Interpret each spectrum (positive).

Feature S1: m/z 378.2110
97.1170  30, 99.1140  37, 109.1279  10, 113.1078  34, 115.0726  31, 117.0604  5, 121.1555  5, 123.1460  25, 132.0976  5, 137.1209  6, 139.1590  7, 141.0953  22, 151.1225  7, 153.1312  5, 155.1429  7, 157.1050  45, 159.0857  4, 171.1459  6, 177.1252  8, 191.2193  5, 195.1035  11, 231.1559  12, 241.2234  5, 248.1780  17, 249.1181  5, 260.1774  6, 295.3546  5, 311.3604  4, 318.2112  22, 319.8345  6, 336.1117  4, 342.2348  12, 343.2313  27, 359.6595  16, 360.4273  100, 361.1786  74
Best ion formula, uncertain: C17H32NO8+. This scan alone may not settle the call. Some main peaks are unassigned, so the spectrum may be mixed. Retention 13.7 min.

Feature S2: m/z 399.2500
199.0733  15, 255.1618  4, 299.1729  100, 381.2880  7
The ion is C18H40O7P+. This scan alone may not settle the call. Some main peaks are unassigned, so the spectrum may be mixed. Retention 13.7 min.

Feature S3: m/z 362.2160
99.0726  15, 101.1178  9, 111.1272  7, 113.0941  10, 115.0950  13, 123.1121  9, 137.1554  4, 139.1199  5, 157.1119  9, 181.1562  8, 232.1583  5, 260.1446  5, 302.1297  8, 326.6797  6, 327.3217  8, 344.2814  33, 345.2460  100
The ion is C17H32NO7+. This scan alone may not settle the call. Retention 13.8 min.

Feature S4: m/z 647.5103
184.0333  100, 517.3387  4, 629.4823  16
Best ion formula, uncertain: C35H72N2O6P+. This scan alone may not settle the call. Some main peaks are unassigned, so the spectrum may be mixed. Retention 13.8 min.

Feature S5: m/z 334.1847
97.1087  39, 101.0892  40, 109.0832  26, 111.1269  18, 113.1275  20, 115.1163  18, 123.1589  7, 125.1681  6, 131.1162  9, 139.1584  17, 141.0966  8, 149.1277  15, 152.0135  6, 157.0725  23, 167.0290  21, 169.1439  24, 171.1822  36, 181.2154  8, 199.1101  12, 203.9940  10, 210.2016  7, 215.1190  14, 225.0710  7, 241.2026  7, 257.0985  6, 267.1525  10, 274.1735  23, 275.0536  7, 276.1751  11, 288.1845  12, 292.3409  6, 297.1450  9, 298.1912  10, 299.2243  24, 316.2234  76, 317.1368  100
By mass alone: 169.1439 C8H17N4+, 149.1277 C6H17N2O2+. Retention 13.8 min.

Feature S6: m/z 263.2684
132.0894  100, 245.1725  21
Best ion formula, uncertain: C14H35N2O2+. This scan alone may not settle the call. Retention 13.8 min.

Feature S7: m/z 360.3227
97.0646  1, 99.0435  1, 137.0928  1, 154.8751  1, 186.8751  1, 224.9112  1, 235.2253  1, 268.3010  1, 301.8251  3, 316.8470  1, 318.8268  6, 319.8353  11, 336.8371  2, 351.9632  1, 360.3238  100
The ion is C22H43NNaO+. This ion alone may not settle the call. Retention 14.0 min.

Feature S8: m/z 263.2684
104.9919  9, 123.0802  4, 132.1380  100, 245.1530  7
Best ion formula, uncertain: C14H35N2O2+. Retention 14.2 min.
Peaks:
  132.1380 = C7H18NO+

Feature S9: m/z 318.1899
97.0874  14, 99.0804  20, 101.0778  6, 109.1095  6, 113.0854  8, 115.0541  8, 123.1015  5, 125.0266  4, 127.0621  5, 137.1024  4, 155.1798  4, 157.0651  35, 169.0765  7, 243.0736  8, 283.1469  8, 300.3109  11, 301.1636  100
Best ion formula, uncertain: C15H28NO6+. Retention 14.3 min.
Peaks:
  301.1636 = C15H25O6+
  157.0651 = C11H9O+
  155.1798 = C11H23+
  115.0541 = C9H7+
  99.0804 = C6H11O+

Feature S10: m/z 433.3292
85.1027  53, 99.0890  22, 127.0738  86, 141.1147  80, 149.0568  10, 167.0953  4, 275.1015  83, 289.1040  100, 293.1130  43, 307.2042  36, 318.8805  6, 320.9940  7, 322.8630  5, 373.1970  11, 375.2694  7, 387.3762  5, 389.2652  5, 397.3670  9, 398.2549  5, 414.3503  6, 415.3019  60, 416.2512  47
Best ion formula, uncertain: C27H45O4+. This scan alone may not settle the call. Some main peaks are unassigned, so the spectrum may be mixed. Retention 14.3 min.

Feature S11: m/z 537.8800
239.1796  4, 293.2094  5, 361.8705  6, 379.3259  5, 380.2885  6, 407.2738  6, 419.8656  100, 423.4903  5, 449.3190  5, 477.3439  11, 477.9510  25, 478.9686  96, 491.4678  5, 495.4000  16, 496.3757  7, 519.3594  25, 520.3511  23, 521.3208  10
Likely inorganic or metal-containing ion. This scan alone may not settle the call. Retention 14.3 min.

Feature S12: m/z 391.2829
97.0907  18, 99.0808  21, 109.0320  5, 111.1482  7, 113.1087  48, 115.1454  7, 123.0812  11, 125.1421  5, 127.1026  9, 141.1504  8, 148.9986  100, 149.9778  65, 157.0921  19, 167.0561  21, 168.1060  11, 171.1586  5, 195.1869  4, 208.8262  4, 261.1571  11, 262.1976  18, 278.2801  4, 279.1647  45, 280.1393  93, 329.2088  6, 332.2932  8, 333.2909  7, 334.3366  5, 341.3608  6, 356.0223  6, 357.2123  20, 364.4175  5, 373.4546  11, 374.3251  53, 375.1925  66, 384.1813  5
Best ion formula, uncertain: C24H39O4+. Some main peaks are unassigned, so the spectrum may be mixed. Retention 14.4 min.

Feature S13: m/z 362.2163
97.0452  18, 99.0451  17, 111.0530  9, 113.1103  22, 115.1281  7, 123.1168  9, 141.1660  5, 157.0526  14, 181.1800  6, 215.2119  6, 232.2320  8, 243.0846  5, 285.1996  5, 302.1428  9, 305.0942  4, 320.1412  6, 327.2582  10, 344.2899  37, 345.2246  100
The ion is C17H32NO7+. This scan alone may not settle the call. Retention 14.4 min.

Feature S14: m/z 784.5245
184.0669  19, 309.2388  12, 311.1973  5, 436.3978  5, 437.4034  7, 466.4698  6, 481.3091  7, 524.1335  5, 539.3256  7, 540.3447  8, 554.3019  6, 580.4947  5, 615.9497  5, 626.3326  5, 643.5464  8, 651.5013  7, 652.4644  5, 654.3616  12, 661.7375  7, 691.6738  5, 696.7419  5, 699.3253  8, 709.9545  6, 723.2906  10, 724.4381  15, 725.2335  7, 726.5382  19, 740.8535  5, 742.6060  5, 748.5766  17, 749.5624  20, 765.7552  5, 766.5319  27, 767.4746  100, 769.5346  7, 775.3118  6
Best ion formula, uncertain: C46H75NO7P+. Some main peaks are unassigned, so the spectrum may be mixed. Retention 14.6 min.

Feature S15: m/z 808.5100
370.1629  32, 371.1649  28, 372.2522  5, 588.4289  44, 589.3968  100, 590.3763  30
Best ion formula, uncertain: C48H69N3NaO6+. What was isolated is the M+2 isotope of that ion. Retention 14.6 min.

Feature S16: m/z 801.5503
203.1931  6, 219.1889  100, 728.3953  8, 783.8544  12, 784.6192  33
Best ion formula, uncertain: C48H73N4O6+. This scan alone may not settle the call. Some main peaks are unassigned, so the spectrum may be mixed. Retention 14.6 min.

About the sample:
MS platform: LTQ Velos ETD
Run type: pooled QC
Method: LC-MS/MS lipidomics, positive mode
Study: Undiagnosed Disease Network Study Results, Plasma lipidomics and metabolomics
